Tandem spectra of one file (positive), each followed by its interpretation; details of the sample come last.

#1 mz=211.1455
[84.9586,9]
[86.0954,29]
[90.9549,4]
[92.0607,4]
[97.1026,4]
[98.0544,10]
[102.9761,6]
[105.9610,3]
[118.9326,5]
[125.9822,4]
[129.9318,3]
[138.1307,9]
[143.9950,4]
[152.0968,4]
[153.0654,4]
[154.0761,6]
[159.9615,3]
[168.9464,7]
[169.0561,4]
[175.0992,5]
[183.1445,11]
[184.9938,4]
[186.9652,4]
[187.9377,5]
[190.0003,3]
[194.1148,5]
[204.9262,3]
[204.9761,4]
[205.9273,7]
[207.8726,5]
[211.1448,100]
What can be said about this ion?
Ion C11H19N2O2+, likely [M+H]+ of C11H18N2O2; structure open. RT 10.3 min.

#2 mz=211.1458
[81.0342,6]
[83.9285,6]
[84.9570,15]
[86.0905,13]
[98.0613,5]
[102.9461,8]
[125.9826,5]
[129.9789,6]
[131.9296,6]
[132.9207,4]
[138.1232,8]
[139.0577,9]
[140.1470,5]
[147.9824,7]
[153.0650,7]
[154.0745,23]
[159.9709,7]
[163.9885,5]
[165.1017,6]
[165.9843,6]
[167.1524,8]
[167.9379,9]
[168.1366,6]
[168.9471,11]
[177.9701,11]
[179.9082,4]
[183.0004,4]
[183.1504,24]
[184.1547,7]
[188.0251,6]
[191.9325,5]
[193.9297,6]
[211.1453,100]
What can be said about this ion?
Best ion formula, uncertain: C11H19N2O2+. RT 10.3 min.

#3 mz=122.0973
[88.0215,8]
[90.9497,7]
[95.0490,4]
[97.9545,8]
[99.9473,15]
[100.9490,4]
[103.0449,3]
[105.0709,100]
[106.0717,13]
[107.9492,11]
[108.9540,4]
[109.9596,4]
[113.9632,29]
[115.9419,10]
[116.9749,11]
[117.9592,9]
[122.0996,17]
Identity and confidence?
The ion is C8H12N+. Likely class: Benzene and substituted derivatives. This scan alone may not settle the call. RT 10.3 min.
Annotated peaks: 105.0709 = C8H9+

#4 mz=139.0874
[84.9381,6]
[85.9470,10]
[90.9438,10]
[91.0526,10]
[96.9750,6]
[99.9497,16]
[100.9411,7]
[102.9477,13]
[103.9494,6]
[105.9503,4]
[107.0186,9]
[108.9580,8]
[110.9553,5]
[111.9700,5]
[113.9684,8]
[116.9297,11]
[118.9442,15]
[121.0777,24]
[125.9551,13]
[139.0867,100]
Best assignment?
Best ion formula, uncertain: C7H11N2O+. RT 10.3 min.

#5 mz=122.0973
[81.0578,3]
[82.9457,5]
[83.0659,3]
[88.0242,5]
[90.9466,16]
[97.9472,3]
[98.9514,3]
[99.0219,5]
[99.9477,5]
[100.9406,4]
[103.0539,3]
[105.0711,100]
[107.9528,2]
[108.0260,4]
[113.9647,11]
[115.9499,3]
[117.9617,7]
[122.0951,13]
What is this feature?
The ion is C8H12N+. Likely class: Benzene and substituted derivatives. This scan alone may not settle the call. RT 10.3 min.
Annotated peaks: 105.0711 = C8H9+

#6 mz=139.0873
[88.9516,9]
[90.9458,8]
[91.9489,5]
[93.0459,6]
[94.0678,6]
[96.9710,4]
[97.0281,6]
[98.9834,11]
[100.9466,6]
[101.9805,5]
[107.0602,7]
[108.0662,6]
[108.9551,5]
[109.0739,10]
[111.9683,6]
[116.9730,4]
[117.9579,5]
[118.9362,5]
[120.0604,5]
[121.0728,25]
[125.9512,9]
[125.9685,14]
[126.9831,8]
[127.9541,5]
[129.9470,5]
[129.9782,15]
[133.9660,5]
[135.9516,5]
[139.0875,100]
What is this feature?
Ion C7H11N2O+, likely [M+H]+ of C7H10N2O; structure open. RT 10.4 min.

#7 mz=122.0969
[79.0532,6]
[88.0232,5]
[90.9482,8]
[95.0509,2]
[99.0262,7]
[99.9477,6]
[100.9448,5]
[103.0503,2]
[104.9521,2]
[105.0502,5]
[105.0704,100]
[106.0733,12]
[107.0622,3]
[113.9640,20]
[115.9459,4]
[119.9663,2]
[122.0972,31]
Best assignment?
The ion is C8H12N+. Likely class: Benzene and substituted derivatives. This scan alone may not settle the call. RT 10.4 min.
Annotated peaks: 122.0972 = C8H12N+ (precursor); 105.0704 = C8H9+

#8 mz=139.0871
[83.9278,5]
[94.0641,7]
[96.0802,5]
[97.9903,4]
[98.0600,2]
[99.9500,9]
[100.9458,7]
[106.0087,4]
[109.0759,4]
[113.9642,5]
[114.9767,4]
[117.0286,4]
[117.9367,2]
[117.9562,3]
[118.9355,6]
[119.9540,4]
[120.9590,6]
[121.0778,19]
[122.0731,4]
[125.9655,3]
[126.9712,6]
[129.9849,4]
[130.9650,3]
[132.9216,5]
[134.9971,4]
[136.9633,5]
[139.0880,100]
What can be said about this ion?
Ion C7H11N2O+, likely [M+H]+ of C7H10N2O; structure open. RT 10.4 min.

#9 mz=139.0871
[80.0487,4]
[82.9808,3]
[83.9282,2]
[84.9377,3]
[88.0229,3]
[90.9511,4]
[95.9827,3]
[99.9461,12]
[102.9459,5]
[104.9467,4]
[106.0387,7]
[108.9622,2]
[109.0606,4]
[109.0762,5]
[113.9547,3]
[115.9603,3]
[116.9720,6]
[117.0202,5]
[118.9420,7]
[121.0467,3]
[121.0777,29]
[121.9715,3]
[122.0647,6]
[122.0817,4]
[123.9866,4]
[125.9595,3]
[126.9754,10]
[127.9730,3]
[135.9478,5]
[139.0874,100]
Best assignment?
Ion C7H11N2O+, likely [M+H]+ of C7H10N2O; structure open. RT 10.4 min.

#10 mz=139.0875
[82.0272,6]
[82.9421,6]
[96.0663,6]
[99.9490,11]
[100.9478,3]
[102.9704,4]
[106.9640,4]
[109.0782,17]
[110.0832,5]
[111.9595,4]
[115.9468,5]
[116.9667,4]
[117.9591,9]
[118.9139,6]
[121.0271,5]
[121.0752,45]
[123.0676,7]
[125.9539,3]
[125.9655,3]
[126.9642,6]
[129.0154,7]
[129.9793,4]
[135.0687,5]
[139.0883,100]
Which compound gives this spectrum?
Ion C7H11N2O+, likely [M+H]+ of C7H10N2O; structure open. RT 10.4 min.

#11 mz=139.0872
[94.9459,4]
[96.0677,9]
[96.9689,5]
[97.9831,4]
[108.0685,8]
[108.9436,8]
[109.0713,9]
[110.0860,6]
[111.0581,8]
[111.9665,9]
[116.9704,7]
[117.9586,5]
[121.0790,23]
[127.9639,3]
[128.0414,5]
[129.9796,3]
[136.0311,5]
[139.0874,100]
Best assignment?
Ion C7H11N2O+, likely [M+H]+ of C7H10N2O; structure open. RT 10.4 min.

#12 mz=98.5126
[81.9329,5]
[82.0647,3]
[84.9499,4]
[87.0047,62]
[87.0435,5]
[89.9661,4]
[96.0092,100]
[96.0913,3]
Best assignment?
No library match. Formula: undetermined. RT 10.5 min.

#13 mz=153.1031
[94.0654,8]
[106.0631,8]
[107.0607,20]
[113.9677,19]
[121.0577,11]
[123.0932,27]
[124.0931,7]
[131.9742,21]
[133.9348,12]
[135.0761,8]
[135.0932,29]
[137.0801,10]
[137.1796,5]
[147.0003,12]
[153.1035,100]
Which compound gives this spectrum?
Ion C8H13N2O+, likely [M+H]+ of C8H12N2O; structure open. RT 10.5 min.

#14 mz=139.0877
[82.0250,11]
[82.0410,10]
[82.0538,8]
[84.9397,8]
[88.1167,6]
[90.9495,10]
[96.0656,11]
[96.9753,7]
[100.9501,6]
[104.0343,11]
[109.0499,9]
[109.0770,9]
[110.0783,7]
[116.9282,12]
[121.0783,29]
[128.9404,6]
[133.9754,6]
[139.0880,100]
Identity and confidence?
The ion is C7H11N2O+. This scan alone may not settle the call. RT 10.5 min.

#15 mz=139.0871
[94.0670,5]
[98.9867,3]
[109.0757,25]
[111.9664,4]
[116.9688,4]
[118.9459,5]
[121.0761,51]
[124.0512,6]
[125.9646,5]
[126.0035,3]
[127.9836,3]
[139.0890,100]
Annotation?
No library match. Formula candidates: C7H11N2O+, score 0.86. Top candidate: [M+H]+ of C7H10N2O. If C7H11N2O+: peaks explained: 121.0761 C7H9N2+, 109.0757 C6H9N2+. Neutral losses: H2O to 121.0761, CH2O to 109.0757. RT 10.5 min.

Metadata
Species: Escherichia coli
Acquired on: maXis 4G
Preparation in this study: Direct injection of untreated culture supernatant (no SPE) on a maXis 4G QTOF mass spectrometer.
This injection: extract: untreated, no SPE; material: culture supernatant; setting: American Gut bloom isolates; method: direct injection, maXis 4G
Title: AMG Bloom Attack untreated supernatant
